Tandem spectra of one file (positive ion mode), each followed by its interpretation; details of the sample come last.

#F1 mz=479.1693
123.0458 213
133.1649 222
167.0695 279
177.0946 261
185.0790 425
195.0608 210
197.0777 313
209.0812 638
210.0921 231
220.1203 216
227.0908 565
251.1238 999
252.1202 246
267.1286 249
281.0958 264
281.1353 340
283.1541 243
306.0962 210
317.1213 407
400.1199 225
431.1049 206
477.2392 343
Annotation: Mass differences fit C6H10O5 to 317.1213. Ion formula probably C20H31O13+. This scan alone may not settle the call. Observed at 2.4 min.

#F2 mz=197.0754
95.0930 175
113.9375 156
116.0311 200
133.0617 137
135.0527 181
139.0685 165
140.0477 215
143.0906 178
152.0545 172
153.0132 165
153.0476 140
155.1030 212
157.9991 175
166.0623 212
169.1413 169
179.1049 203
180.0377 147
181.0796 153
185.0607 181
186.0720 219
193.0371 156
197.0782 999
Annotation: Mass differences fit CH2O2 + H2O to 133.0617. Ion formula probably C8H14NaO4+. Another ion of the same compound would help confirm this. Some main peaks are unassigned, so the spectrum may be mixed. Observed at 2.8 min.

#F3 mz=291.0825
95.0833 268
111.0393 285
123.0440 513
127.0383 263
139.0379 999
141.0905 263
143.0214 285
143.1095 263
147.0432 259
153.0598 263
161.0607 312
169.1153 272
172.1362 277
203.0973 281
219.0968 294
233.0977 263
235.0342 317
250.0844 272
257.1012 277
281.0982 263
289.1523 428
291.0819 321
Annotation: Ion formula probably C15H15O6+. This scan alone may not settle the call. Some main peaks are unassigned, so the spectrum may be mixed. Observed at 2.3 min.

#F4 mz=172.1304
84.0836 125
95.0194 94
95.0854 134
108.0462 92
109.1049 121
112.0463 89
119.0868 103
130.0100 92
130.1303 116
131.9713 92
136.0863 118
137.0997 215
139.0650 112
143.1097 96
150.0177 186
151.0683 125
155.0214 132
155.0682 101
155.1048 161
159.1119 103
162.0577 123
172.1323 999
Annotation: Mass differences fit NH3 to 155.1048. Ion formula C9H18NO2+; adduct and structure open. This scan alone may not settle the call. Observed at 2.7 min.

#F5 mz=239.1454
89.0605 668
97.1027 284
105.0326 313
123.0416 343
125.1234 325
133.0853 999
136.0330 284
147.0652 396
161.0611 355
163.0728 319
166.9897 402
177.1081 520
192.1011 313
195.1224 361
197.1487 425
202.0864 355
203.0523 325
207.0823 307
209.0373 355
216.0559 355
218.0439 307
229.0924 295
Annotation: Ion formula probably C10H23O6+. This scan alone may not settle the call. Some main peaks are unassigned, so the spectrum may be mixed. Observed at 2.0 min.

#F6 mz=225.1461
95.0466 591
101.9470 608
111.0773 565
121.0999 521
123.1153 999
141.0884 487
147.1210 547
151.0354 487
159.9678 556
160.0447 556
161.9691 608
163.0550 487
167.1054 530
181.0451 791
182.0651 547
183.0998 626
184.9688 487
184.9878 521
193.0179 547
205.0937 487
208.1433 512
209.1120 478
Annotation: Mass differences fit C3H6 to 183.0998. Ion formula probably C13H21O3+. This scan alone may not settle the call. Some main peaks are unassigned, so the spectrum may be mixed. Observed at 2.4 min.

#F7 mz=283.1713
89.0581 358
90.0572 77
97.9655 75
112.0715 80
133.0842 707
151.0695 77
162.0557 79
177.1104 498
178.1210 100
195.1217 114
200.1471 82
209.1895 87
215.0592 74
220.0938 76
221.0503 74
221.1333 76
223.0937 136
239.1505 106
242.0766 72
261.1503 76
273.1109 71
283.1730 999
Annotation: [M+H]+ of C12H26O7; a weak lead is Hexaethylene glycol, OCCOCCOCCOCCOCCOCCO or something close to it. This scan alone may not settle the call. Confidence 0.56. Observed at 2.2 min.
Candidates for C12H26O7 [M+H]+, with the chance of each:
Hexaethylene glycol, OCCOCCOCCOCCOCCOCCO 40%
other 60%

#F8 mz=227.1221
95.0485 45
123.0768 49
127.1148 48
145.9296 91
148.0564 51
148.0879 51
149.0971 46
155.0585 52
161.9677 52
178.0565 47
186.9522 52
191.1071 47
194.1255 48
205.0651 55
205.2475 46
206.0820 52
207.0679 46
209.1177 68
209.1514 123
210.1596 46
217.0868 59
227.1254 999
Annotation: Ion formula C10H20NaO4+; adduct and structure open. Another ion of the same compound would help confirm this. Observed at 2.7 min.

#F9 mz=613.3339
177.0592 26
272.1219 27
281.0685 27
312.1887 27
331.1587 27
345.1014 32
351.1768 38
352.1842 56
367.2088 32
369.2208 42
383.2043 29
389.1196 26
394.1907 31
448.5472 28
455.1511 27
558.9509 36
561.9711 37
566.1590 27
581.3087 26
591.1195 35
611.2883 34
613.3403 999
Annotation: Mass differences fit CH4O to 581.3087. Ion formula probably C26H54NaO14+. Another ion of the same compound would help confirm this. Observed at 2.9 min.

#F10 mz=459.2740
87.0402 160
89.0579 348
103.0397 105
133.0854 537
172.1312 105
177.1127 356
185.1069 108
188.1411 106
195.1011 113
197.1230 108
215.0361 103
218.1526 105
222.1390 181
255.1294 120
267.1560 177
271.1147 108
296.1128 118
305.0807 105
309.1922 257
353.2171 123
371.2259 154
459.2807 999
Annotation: Tentatively decaethylene glycol, OCCOCCOCCOCCOCCOCCOCCOCCOCCOCCO (C20H42O11, [M+H]+). Confidence 0.53. Observed at 2.7 min.
Candidates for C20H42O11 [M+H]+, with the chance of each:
decaethylene glycol, OCCOCCOCCOCCOCCOCCOCCOCCOCCOCCO 53%
other 47%

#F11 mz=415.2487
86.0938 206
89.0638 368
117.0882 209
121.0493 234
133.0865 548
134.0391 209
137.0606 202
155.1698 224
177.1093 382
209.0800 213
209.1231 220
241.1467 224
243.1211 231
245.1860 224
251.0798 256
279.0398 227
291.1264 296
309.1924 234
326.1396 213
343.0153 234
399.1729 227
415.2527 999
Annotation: Ion formula C18H39O10+; adduct and structure open. This scan alone may not settle the call. Some main peaks are unassigned, so the spectrum may be mixed. Observed at 2.4 min.

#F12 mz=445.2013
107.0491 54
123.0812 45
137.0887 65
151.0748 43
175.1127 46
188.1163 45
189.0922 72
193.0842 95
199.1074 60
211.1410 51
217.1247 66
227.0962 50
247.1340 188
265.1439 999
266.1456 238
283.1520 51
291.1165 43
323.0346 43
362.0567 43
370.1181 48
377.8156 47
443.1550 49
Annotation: Ion C21H33O10+, likely [M+H]+ of C21H32O10; structure open. This scan alone may not settle the call. Confidence 0.75. Observed at 2.5 min.
Candidates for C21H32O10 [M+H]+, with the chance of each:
dihydrophaseic acid 4-O-glucoside, CC(C=CC1(O)C2(C)COC1(C)CC(OC1OC(CO)C(O)C(O)C1O)C2)=CC(=O)O 42%
other 58%

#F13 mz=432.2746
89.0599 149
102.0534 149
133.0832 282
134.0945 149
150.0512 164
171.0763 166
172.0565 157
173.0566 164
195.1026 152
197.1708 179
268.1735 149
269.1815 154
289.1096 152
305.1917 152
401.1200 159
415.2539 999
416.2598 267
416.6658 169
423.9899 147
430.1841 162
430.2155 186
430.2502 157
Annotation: Ion formula probably C18H42NO10+. This scan alone may not settle the call. Some main peaks are unassigned, so the spectrum may be mixed. Observed at 2.6 min.

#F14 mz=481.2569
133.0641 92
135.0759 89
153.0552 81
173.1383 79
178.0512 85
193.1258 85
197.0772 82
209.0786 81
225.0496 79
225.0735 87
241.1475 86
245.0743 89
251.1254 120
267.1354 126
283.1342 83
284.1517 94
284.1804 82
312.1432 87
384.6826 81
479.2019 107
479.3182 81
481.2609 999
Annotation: Ion formula probably C20H42NaO11+. Another ion of the same compound would help confirm this. Observed at 2.4 min.

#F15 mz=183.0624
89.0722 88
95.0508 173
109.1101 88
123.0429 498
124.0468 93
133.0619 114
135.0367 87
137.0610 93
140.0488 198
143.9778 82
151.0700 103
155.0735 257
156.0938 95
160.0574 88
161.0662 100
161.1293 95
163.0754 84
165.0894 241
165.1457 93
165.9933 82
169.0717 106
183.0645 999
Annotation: Mass differences fit C2H4O2 to 123.0429. Ion formula C9H11O4+; adduct and structure open. This scan alone may not settle the call. Observed at 2.7 min.

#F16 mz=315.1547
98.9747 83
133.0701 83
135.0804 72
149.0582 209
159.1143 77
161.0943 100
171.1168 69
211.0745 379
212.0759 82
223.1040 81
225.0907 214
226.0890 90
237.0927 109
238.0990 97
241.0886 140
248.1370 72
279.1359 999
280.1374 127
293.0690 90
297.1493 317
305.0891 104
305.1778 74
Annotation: Mass differences fit 2 H2O to 279.1359. Ion formula probably C19H23O4+. This scan alone may not settle the call. Confidence 0.80. Observed at 2.8 min.

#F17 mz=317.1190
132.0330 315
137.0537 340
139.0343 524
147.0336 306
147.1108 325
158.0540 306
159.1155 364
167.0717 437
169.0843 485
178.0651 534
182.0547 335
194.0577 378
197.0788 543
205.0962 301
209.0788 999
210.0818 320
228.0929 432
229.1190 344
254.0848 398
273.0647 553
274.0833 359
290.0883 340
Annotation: Ion formula probably C14H21O8+. This scan alone may not settle the call. Some main peaks are unassigned, so the spectrum may be mixed. Observed at 2.4 min.

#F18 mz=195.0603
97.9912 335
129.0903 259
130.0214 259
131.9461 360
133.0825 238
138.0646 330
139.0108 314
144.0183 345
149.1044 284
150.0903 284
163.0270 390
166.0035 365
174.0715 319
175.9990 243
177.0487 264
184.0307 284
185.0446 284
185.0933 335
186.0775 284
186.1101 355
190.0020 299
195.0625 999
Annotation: Ion formula probably C8H12NaO4+. Another ion of the same compound would help confirm this. Some main peaks are unassigned, so the spectrum may be mixed. Observed at 2.0 min.

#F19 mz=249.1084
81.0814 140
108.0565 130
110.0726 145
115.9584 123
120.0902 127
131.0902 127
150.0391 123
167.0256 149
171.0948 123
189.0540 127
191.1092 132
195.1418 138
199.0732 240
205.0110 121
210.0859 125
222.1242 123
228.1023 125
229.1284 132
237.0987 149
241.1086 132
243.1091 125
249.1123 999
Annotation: Ion formula probably C14H17O4+. This scan alone may not settle the call. Some main peaks are unassigned, so the spectrum may be mixed. Observed at 2.9 min.

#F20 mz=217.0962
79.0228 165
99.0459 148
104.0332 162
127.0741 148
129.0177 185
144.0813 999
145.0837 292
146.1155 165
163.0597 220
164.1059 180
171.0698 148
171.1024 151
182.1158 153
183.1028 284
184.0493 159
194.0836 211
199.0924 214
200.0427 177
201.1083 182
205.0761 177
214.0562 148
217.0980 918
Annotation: Ion formula probably C12H13N2O2+. This scan alone may not settle the call. Some main peaks are unassigned, so the spectrum may be mixed. Observed at 2.1 min.

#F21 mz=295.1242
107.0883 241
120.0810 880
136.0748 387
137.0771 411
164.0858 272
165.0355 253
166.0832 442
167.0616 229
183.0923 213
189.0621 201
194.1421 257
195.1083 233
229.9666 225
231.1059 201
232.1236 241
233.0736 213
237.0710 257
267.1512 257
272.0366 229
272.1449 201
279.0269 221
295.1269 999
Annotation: Mass differences fit C5H7NO3 to 166.0832. Ion formula probably C14H19N2O5+. This scan alone may not settle the call. Observed at 2.1 min.

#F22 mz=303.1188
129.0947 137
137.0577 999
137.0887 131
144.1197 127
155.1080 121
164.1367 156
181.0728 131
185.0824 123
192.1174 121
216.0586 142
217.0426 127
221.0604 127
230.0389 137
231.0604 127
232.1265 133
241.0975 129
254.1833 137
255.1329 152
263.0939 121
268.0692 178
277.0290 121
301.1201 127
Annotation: Ion formula probably C17H19O5+. This scan alone may not settle the call. Some main peaks are unassigned, so the spectrum may be mixed. Observed at 2.3 min.

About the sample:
Organism: Homo sapiens
Instrument: maXis
Run details: method: maXis Impact, ESI positive; extract: ethanol-water (1:1); material: hand skin swab; time: 4 months after first collection (Time2)
Dataset: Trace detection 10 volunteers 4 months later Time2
